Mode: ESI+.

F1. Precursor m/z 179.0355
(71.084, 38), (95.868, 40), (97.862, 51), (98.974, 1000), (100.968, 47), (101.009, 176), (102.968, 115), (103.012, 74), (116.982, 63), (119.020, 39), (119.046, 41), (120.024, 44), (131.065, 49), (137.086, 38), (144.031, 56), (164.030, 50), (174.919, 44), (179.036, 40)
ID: Tentative formulas, best first: C6H11O4S+ (score 0.32, explains 37%). tR 0.2 min.

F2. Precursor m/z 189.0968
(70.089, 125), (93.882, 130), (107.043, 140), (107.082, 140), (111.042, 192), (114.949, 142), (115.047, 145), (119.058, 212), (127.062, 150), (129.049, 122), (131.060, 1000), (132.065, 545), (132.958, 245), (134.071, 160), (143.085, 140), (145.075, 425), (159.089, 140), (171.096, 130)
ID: Low-mass fragments fit 132.065 C5H10NO3+. tR 1.1 min.

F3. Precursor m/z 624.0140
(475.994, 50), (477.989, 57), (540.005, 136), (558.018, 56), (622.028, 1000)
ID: Likely inorganic or metal-containing ion. This scan alone may not settle the call. (p = 0.69). tR 1.1 min.

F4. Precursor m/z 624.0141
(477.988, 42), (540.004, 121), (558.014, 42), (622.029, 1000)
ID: Likely inorganic or metal-containing ion. This scan alone may not settle the call. (p = 0.70). tR 1.3 min.

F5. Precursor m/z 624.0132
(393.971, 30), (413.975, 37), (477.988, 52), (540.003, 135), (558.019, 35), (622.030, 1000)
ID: Likely inorganic or metal-containing ion. This scan alone may not settle the call. (p = 0.63). tR 1.3 min.

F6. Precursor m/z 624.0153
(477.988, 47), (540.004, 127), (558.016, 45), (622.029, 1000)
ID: Likely inorganic or metal-containing ion. This scan alone may not settle the call. (p = 0.70). tR 1.3 min.

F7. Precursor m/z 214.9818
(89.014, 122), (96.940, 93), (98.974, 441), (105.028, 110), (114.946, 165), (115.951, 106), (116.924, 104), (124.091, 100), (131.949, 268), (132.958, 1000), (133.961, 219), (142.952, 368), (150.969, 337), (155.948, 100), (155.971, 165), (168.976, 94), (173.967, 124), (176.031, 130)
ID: Likely inorganic or metal-containing ion. This scan alone may not settle the call. (p = 0.78). tR 1.8 min.

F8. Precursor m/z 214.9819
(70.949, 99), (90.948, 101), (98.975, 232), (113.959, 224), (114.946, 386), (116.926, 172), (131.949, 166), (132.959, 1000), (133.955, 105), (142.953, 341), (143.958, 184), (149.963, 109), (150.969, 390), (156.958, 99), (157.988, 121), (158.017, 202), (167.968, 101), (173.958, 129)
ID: Likely inorganic or metal-containing ion. This scan alone may not settle the call. (p = 0.78). tR 1.8 min.

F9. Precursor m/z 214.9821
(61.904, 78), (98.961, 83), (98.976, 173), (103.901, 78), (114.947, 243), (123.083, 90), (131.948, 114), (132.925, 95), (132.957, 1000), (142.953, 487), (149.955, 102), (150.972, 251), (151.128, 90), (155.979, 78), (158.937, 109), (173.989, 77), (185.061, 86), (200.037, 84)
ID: Likely inorganic or metal-containing ion. This scan alone may not settle the call. (p = 0.78). tR 2.1 min.

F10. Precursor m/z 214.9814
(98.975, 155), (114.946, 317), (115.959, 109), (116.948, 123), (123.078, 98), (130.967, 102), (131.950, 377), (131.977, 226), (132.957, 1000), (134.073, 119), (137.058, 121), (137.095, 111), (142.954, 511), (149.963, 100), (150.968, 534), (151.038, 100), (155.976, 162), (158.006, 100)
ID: Likely inorganic or metal-containing ion. (p = 0.80). tR 2.2 min.

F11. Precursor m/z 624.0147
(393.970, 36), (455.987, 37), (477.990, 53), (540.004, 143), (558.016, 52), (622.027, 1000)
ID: Likely inorganic or metal-containing ion. This scan alone may not settle the call. (p = 0.75). tR 2.4 min.

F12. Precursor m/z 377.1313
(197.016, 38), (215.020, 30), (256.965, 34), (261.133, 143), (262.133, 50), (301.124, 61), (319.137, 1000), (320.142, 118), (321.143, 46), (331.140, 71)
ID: Tentative formulas, best first: C19H19F2N2O4+ (score 0.18, explains 86%). tR 2.8 min.

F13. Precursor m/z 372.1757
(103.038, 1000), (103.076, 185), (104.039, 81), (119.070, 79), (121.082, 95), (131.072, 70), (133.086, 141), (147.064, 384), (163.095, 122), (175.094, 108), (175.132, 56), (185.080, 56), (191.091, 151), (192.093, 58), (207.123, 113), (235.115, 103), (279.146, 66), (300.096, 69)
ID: Low-mass fragments fit 119.070 C5H11O3+, 103.038 C4H7O3+. Tentative formulas, best first: C16H26N3O7+ (score 0.13, explains 92%). tR 2.9 min.

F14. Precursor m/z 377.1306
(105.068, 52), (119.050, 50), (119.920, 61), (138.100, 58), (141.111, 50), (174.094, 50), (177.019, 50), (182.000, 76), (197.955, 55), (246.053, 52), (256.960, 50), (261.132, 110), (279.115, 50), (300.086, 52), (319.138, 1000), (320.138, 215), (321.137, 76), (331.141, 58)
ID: Tentative formulas, best first: C18H21N2O7+ (score 0.09, explains 76%). tR 2.9 min.

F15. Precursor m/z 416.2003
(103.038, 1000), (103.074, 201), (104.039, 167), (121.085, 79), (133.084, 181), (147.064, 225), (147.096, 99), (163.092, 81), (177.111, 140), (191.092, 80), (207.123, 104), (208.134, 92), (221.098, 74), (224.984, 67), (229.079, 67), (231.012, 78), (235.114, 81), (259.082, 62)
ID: Low-mass fragments fit 121.085 C5H13O3+, 103.038 C4H7O3+. Tentative formulas, best first: C18H30N3O8+ (score 0.53, explains 84%). Top candidate: [M+H]+ of C18H29N3O8. tR 3.1 min.

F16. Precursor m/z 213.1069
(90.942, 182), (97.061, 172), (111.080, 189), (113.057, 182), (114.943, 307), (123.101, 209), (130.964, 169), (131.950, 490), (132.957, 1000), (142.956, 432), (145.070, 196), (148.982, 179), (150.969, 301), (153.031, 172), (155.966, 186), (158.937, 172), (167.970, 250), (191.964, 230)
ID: Unassigned. tR 3.2 min.

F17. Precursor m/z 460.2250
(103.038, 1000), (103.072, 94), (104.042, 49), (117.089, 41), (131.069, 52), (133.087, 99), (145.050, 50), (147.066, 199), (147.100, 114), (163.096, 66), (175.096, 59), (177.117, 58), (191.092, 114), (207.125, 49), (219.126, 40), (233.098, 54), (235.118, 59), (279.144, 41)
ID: Low-mass fragments fit 103.038 C4H7O3+. Tentative formulas, best first: C24H34N3O4S+ (score 0.10, explains 95%). tR 3.2 min.

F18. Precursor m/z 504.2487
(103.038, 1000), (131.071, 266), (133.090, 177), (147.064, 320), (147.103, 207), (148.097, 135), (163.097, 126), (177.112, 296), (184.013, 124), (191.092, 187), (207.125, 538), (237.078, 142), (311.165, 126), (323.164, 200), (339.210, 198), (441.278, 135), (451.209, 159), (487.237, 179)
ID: Low-mass fragments fit 148.097 C6H14NO3+, 103.038 C4H7O3+. tR 3.4 min.

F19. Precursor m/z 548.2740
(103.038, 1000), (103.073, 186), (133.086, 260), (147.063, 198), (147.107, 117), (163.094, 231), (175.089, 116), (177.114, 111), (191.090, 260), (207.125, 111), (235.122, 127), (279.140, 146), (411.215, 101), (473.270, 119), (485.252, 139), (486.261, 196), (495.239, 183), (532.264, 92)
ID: Low-mass fragments fit 103.038 C4H7O3+. tR 3.5 min.

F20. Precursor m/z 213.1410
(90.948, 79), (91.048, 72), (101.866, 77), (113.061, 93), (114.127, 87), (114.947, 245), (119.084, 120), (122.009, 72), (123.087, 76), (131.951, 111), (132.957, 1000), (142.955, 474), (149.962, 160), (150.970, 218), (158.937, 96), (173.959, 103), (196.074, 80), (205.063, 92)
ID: Low-mass fragments fit 114.127 C7H16N+. tR 4.7 min.

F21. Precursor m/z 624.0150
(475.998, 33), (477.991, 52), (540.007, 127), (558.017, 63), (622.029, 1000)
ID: Likely inorganic or metal-containing ion. This scan alone may not settle the call. (p = 0.59). tR 5.1 min.

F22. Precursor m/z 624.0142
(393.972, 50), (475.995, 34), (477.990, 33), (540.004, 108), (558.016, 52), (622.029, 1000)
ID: Likely inorganic or metal-containing ion. This scan alone may not settle the call. (p = 0.61). tR 5.1 min.

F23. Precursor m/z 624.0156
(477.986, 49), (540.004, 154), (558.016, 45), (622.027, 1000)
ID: Likely inorganic or metal-containing ion. This scan alone may not settle the call. (p = 0.62). tR 5.6 min.

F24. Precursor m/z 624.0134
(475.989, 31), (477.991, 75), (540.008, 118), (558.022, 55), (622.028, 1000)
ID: Likely inorganic or metal-containing ion. This scan alone may not settle the call. (p = 0.66). tR 5.9 min.

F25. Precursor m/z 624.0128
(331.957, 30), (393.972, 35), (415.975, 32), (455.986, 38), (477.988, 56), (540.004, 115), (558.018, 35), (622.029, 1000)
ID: Likely inorganic or metal-containing ion. This scan alone may not settle the call. (p = 0.53). tR 6.0 min.

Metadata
Acquired on: impact
Sample: method: injection 10 uL; material: sea spray aerosol; extract: aerosol headspace collection
Dataset: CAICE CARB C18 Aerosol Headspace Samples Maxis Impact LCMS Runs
Keywords: CAICE
Accession: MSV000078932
